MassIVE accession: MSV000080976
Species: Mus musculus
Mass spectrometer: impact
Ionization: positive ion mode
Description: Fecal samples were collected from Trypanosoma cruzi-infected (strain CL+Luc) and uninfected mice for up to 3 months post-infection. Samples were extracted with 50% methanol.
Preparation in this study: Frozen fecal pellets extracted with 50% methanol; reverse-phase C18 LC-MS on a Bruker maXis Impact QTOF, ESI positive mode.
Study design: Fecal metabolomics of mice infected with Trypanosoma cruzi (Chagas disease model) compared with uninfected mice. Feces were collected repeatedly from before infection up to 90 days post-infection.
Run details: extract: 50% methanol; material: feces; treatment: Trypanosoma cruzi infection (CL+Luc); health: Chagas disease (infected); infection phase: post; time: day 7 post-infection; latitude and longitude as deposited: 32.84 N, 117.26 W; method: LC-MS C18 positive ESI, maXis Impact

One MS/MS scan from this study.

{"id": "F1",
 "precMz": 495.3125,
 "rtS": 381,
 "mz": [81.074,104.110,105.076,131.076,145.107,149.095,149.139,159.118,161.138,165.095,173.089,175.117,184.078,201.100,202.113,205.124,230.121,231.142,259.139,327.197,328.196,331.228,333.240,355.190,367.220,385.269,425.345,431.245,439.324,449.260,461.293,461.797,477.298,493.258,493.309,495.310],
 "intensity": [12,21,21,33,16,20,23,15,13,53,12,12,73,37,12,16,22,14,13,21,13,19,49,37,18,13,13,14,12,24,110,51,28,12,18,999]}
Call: No formula scored well. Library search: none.
